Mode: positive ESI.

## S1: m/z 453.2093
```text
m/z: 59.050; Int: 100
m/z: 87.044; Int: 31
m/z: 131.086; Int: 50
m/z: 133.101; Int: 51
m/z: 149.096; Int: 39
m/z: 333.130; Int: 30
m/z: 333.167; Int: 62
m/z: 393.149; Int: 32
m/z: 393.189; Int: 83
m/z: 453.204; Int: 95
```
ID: Candidate ion formulas, none certain: C21H34NaO9+ (95% of fragment height); C18H38KO10+ (95% of fragment height). Neutral losses: C2H4O2 to 393.189. Small ions: 149.096 C10H13O+, 131.086 C10H11+, 87.044 C4H7O2+, 59.050 C3H7O+. RT 4.8 min.

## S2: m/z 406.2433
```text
m/z: 81.070; Int: 44 (C6H9+)
m/z: 93.070; Int: 48 (C7H9+)
m/z: 95.086; Int: 46 (C7H11+)
m/z: 105.070; Int: 40 (C8H9+)
m/z: 107.086; Int: 31 (C8H11+)
m/z: 109.101; Int: 28 (C8H13+)
m/z: 121.101; Int: 57 (C9H13+)
m/z: 145.101; Int: 32 (C11H13+)
m/z: 353.247; Int: 62
m/z: 387.317; Int: 100
```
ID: Ion C19H36NO8+, likely [M+NH4]+ of C19H32O8; structure open. A better scan would help confirm this. RT 4.8 min.

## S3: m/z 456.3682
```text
m/z: 95.086; Int: 11 (C7H11+)
m/z: 129.091; Int: 30 (C7H13O2+)
m/z: 145.101; Int: 11 (C11H13+)
m/z: 213.164; Int: 10 (C16H21+)
m/z: 253.195; Int: 14
m/z: 349.289; Int: 17
m/z: 367.300; Int: 19 (C26H39O+ loss of H11NO4)
m/z: 385.310; Int: 100 (C26H41O2+ loss of H9NO3)
m/z: 386.314; Int: 14
m/z: 403.321; Int: 32 (C26H43O3+ loss of 2 H2O + NH3)
```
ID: [M+NH4]+ of C26H46O5; a weak lead is CC(O)C(O)CCC(C)C1CCC2C3C(O)CC4CC(O)CCC4(C)C3CC(O)C12C or something close to it. Class: Steroids and steroid derivatives. RT 4.8 min.
Possible structures for C26H46O5 [M+NH4]+ (probability): 22% CC(O)C(O)CCC(C)C1CCC2C3C(O)CC4CC(O)CCC4(C)C3CC(O)C12C; 13% CC(CCC(O)CCO)C1CCC2C3C(O)CC4CC(O)CCC4(C)C3CC(O)C12C; 65% other

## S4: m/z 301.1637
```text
m/z: 55.055; Int: 10 (C4H7+)
m/z: 79.054; Int: 64 (C6H7+)
m/z: 81.070; Int: 7 (C6H9+)
m/z: 89.060; Int: 22 (C4H9O2+)
m/z: 93.070; Int: 83 (C7H9+)
m/z: 121.101; Int: 100 (C9H13+ loss of C6H12O6)
m/z: 122.104; Int: 11
m/z: 133.086; Int: 12
m/z: 248.153; Int: 7
m/z: 283.174; Int: 7
```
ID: Ion C15H25O6+, likely [M+H]+ of C15H24O6; structure open. RT 4.8 min.

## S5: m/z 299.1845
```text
m/z: 79.054; Int: 22 (C6H7+)
m/z: 81.070; Int: 17 (C6H9+)
m/z: 93.070; Int: 31 (C7H9+)
m/z: 95.086; Int: 12 (C7H11+)
m/z: 105.070; Int: 32 (C8H9+ loss of C8H18O5)
m/z: 119.086; Int: 25 (C9H11+ loss of C7H16O5)
m/z: 121.101; Int: 100 (C9H13+ loss of C7H14O5)
m/z: 125.096; Int: 14 (C8H13O+ loss of C8H14O4)
m/z: 133.101; Int: 34
m/z: 161.132; Int: 78 (C12H17+ loss of C4H10O5)
```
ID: Ion C16H27O5+, likely [M+H]+ of C16H26O5; structure open. RT 4.8 min.

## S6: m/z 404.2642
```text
m/z: 81.070; Int: 54 (C6H9+)
m/z: 95.086; Int: 71 (C7H11+)
m/z: 107.086; Int: 60 (C8H11+)
m/z: 121.101; Int: 63 (C9H13+)
m/z: 145.101; Int: 73 (C11H13+)
m/z: 147.117; Int: 63 (C11H15+)
m/z: 151.075; Int: 53 (C9H11O2+)
m/z: 161.132; Int: 78 (C12H17+)
m/z: 385.310; Int: 100
m/z: 386.313; Int: 53
```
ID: Ion formula probably C20H38NO7+. RT 4.8 min.

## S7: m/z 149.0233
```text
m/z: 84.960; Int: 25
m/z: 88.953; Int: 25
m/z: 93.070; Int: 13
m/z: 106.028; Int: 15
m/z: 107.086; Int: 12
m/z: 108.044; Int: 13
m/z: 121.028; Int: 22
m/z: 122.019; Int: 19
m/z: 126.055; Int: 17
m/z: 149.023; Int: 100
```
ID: Ion formula C8H5O3+; adduct and structure open. A better scan would help confirm this. RT 4.8 min.

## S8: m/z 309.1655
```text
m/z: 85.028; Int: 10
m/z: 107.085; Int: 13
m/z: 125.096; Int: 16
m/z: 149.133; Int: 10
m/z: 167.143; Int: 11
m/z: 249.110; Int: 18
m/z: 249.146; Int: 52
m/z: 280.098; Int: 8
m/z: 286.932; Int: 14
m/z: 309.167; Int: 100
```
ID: Small ions: 167.143 C11H19O+, 149.133 C11H17+, 125.096 C8H13O+, 107.085 C8H11+, 85.028 C4H5O2+. RT 4.9 min.

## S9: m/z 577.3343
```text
m/z: 81.070; Int: 59 (C6H9+)
m/z: 83.049; Int: 55 (C5H7O+)
m/z: 89.060; Int: 68 (C4H9O2+)
m/z: 172.943; Int: 55
m/z: 183.117; Int: 50 (C14H15+)
m/z: 201.127; Int: 50 (C14H17O+)
m/z: 396.228; Int: 56
m/z: 413.237; Int: 40
m/z: 414.240; Int: 61
m/z: 505.334; Int: 100
```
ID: Ion C30H50NaO9+, likely [M+Na]+ of C30H50O9; structure open. This ion alone may not settle the call. RT 4.9 min.

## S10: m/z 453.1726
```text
m/z: 107.085; Int: 40 (C8H11+)
m/z: 109.101; Int: 37 (C8H13+)
m/z: 119.085; Int: 61 (C9H11+)
m/z: 133.101; Int: 73
m/z: 143.107; Int: 42 (C8H15O2+)
m/z: 253.195; Int: 61
m/z: 381.315; Int: 92
m/z: 393.190; Int: 43
m/z: 399.326; Int: 100
m/z: 453.174; Int: 70 (precursor)
```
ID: Ion C20H30NaO10+, likely [M+Na]+ of C20H30O10; structure open. A better scan would help confirm this. RT 4.9 min.
Possible structures for C20H30O10 [M+Na]+ (probability): 16% CC(=O)OC(C)CC(CC(CC1CC(OC(C)=O)CC(=O)O1)OC(C)=O)OC(C)=O; 3% CC(=O)OCC1C(COC(C)=O)C(COC(C)=O)C(COC(C)=O)C1COC(C)=O; 81% other

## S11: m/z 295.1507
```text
m/z: 81.070; Int: 4 (C6H9+)
m/z: 83.049; Int: 13 (C5H7O+)
m/z: 153.127; Int: 30 (C10H17O+ loss of C4H7NaO4)
m/z: 175.109; Int: 3
m/z: 235.130; Int: 100 (C12H20NaO3+ loss of C2H4O2)
m/z: 236.134; Int: 6
m/z: 240.155; Int: 5
m/z: 244.140; Int: 6
m/z: 253.145; Int: 4
m/z: 295.151; Int: 87 (precursor)
```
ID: Ion C14H24NaO5+, likely [M+Na]+ of C14H24O5; structure open. A better scan would help confirm this. RT 4.9 min.
Possible structures for C14H24O5 [M+Na]+ (probability): 26% CC(=O)OC1CC(C(C)(C)O)C(OC(C)=O)CC1C; 4% CC(=O)OCC(C)C1OCC(OC(C)=O)C(C)C1C; 4% CCC1(C(C)C)OC(OC(C)=O)C(OC(C)=O)C1C; 3% [(3R,4S)-2-acetyloxy-4,5,5-triethyloxolan-3-yl] acetate, CCC1C(OC(C)=O)C(OC(C)=O)OC1(CC)CC; 63% other

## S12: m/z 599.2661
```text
m/z: 83.049; Int: 40 (C5H7O+)
m/z: 89.060; Int: 23 (C4H9O2+)
m/z: 93.070; Int: 21 (C7H9+)
m/z: 131.085; Int: 24 (C10H11+)
m/z: 145.101; Int: 28 (C11H13+)
m/z: 217.159; Int: 35 (C15H21O+)
m/z: 381.315; Int: 100
m/z: 399.325; Int: 41
m/z: 539.246; Int: 33 (C25H40NaO11+ loss of C2H4O2)
m/z: 599.266; Int: 51 (precursor)
```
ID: Ion formula probably C27H44NaO13+. This ion alone may not settle the call. RT 4.9 min.

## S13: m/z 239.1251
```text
m/z: 81.070; Int: 14 (C6H9+ loss of C5H11NaO4)
m/z: 89.060; Int: 100 (C4H9O2+ loss of C7H11NaO2)
m/z: 93.070; Int: 12 (C7H9+ loss of C4H11NaO4)
m/z: 95.085; Int: 12 (C7H11+ loss of C4H9NaO4)
m/z: 97.101; Int: 15 (C7H13+ loss of C4H7NaO4)
m/z: 105.070; Int: 11 (C8H9+ loss of C3H11NaO4)
m/z: 133.086; Int: 40
m/z: 179.143; Int: 13
m/z: 224.125; Int: 36
m/z: 239.126; Int: 52 (precursor)
```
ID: Ion formula probably C11H20NaO4+. A better scan would help confirm this. RT 4.9 min.

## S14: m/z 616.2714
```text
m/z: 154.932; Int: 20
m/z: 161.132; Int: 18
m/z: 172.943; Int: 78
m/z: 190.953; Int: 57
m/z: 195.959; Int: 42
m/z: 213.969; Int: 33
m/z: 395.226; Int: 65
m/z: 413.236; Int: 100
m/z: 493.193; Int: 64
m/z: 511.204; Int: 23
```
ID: Small ions: 161.132 C12H17+. RT 4.9 min.

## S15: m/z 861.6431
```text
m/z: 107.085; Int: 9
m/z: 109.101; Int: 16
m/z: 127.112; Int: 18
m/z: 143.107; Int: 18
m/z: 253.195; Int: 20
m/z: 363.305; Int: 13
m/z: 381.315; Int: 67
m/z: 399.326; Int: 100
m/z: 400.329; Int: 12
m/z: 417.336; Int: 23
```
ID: Small ions: 143.107 C8H15O2+, 127.112 C8H15O+, 109.101 C8H13+, 107.085 C8H11+. RT 4.9 min.

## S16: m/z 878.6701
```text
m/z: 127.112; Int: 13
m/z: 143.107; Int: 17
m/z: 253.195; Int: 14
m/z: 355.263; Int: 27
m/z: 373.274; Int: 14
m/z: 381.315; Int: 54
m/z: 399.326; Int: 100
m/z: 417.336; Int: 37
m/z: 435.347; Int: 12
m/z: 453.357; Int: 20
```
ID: Small ions: 143.107 C8H15O2+, 127.112 C8H15O+. RT 4.9 min.

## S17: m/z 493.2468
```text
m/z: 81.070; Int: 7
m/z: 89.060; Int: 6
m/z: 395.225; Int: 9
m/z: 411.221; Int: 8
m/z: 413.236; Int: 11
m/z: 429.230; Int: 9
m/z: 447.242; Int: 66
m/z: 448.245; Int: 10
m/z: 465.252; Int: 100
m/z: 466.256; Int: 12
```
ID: Candidate ion formulas, none certain: C24H37N4O5S+ (83% of fragment height). Neutral losses: CO to 465.252, CH2O2 to 447.242. Small ions: 89.060 C4H9O2+, 81.070 C6H9+. RT 4.9 min.

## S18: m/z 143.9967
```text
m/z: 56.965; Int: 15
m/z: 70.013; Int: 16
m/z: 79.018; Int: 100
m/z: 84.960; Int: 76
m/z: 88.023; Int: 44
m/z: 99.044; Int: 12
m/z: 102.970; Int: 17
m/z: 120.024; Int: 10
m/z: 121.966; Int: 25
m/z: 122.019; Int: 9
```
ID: Small ions: 79.018 C5H3O+. RT 4.9 min.

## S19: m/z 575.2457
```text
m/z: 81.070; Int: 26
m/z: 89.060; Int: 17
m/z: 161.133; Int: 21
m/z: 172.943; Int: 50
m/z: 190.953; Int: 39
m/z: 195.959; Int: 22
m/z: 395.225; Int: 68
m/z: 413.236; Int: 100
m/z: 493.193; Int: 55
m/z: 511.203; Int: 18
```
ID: Small ions: 161.133 C12H17+, 89.060 C4H9O2+, 81.070 C6H9+. RT 4.9 min.

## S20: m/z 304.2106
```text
m/z: 81.070; Int: 9 (C6H9+)
m/z: 95.086; Int: 7 (C7H11+)
m/z: 107.085; Int: 6 (C8H11+ loss of C7H19NO5)
m/z: 109.101; Int: 9 (C8H13+ loss of C7H17NO5)
m/z: 123.117; Int: 8 (C9H15+ loss of C6H15NO5)
m/z: 125.096; Int: 9 (C8H13O+ loss of C7H17NO4)
m/z: 149.133; Int: 9 (C11H17+ loss of C4H13NO5)
m/z: 167.143; Int: 100 (C11H19O+ loss of C4H11NO4)
m/z: 185.154; Int: 8 (C11H21O2+ loss of C4H9NO3)
m/z: 227.164; Int: 18 (C13H23O3+ loss of C2H7NO2)
```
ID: Ion C15H30NO5+, likely [M+NH4]+ of C15H26O5; structure open. RT 4.9 min.

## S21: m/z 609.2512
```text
m/z: 89.060; Int: 68 (C4H9O2+)
m/z: 105.070; Int: 52 (C8H9+)
m/z: 117.070; Int: 41 (C9H9+)
m/z: 129.070; Int: 48 (C10H9+)
m/z: 143.086; Int: 100 (C11H11+)
m/z: 171.117; Int: 54 (C13H15+)
m/z: 227.143; Int: 77 (C16H19O+)
m/z: 489.209; Int: 68 (C24H34NaO9+ loss of C4H8O4)
m/z: 549.231; Int: 94 (C26H38NaO11+ loss of C2H4O2)
m/z: 609.252; Int: 96 (precursor)
```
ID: Ion C28H42NaO13+, likely [M+Na]+ of C28H42O13; structure open. RT 4.9 min.

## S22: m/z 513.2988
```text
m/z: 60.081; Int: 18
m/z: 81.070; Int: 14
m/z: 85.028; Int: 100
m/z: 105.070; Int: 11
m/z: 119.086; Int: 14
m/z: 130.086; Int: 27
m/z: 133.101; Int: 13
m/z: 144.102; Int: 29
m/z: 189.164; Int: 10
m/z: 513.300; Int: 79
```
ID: Candidate ion formulas, none certain: C26H45N2O6S+ (100% of fragment height). Assuming C26H45N2O6S+: peaks explained: 189.164 C14H21+, 144.102 C7H14NO2+, 130.086 C6H12NO2+, 119.086 C9H11+, 105.070 C8H9+, 85.028 C4H5O2+, 81.070 C6H9+, 60.081 C3H10N+. RT 5.0 min.

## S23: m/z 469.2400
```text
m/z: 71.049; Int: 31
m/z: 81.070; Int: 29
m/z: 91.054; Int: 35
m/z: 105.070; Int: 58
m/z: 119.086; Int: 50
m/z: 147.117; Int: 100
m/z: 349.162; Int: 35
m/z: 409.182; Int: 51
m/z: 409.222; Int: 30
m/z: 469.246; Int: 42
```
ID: Candidate ion formulas, none certain: C22H38NaO9+ (100% of fragment height). Small ions: 147.117 C11H15+, 119.086 C9H11+, 105.070 C8H9+, 91.054 C7H7+, 81.070 C6H9+, 71.049 C4H7O+. RT 5.0 min.

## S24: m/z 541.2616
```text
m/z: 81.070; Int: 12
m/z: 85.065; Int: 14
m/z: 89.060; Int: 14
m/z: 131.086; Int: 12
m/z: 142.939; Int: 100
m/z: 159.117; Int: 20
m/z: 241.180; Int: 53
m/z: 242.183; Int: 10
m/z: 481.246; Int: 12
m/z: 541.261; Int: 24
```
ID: Ion formula probably C27H41O11+. A better scan would help confirm this. RT 5.0 min.

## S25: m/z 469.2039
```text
m/z: 71.049; Int: 39 (C4H7O+)
m/z: 91.054; Int: 30 (C7H7+)
m/z: 105.070; Int: 44 (C8H9+)
m/z: 119.085; Int: 37 (C9H11+)
m/z: 147.117; Int: 100 (C11H15+)
m/z: 349.162; Int: 27 (C17H26NaO6+ loss of C4H8O4)
m/z: 349.199; Int: 26 (C18H30NaO5+ loss of C3H4O5)
m/z: 409.182; Int: 44 (C19H30NaO8+ loss of C2H4O2)
m/z: 409.222; Int: 33
m/z: 469.198; Int: 39
```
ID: Ion C21H34NaO10+, likely [M+Na]+ of C21H34O10; structure open. RT 5.0 min.

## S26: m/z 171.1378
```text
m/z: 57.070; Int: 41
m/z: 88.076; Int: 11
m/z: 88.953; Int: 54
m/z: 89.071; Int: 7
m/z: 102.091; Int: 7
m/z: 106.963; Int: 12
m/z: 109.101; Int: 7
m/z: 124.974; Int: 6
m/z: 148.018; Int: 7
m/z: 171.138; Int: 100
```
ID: Ion formula C10H19O2+; adduct and structure open. RT 5.0 min.

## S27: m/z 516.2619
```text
m/z: 81.070; Int: 37 (C6H9+)
m/z: 91.054; Int: 40 (C7H7+)
m/z: 105.070; Int: 67 (C8H9+)
m/z: 119.086; Int: 65 (C9H11+)
m/z: 133.101; Int: 51
m/z: 146.027; Int: 100 (C5H8NO2S+)
m/z: 188.037; Int: 92 (C7H10NO3S+)
m/z: 189.164; Int: 81 (C14H21+)
m/z: 214.053; Int: 44 (C9H12NO3S+)
m/z: 250.074; Int: 71 (C9H16NO5S+)
```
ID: Ion formula probably C25H42NO8S+. RT 5.0 min.

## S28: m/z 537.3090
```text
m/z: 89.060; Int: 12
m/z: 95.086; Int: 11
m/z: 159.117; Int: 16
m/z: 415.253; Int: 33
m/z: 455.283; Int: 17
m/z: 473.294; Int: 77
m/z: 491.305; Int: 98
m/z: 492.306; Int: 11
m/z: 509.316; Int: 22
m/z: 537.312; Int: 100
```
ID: Candidate ion formulas, none certain: C27H45N4O5S+ (92% of fragment height). Neutral losses: CO to 509.316, CH2O2 to 491.305, CH2O2 + H2O to 473.294. Small ions: 159.117 C12H15+, 95.086 C7H11+, 89.060 C4H9O2+. RT 5.0 min.

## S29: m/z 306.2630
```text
m/z: 55.055; Int: 10 (C4H7+)
m/z: 59.050; Int: 3
m/z: 73.065; Int: 100 (C4H9O+)
m/z: 145.122; Int: 13 (C8H17O2+ loss of C8H19NO2)
m/z: 165.128; Int: 3
m/z: 247.130; Int: 5
```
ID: Ion formula probably C16H36NO4+. RT 5.0 min.
Possible structures for C16H32O4 [M+NH4]+ (probability): 18% 1,6,11,16-tetraoxacycloicosane, C1CCOCCCCOCCCCOCCCCOC1; 82% other

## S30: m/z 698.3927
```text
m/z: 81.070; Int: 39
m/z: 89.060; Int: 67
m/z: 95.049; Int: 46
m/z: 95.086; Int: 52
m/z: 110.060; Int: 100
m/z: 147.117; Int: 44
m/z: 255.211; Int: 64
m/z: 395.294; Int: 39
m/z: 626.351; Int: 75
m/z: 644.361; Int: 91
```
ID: Neutral losses: 3 H2O to 644.361. Small ions: 147.117 C11H15+, 110.060 C6H8NO+, 95.086 C7H11+, 95.049 C6H7O+, 89.060 C4H9O2+, 81.070 C6H9+. RT 5.0 min.

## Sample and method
Species: Homo sapiens
Acquired on: Q Exactive
Study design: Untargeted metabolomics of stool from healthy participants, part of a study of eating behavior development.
Method: C18 RP-UHPLC, Q Exactive, positive mode
Extract: ethanol-water (9:1)
Material: stool
Clinical group: healthy
Project: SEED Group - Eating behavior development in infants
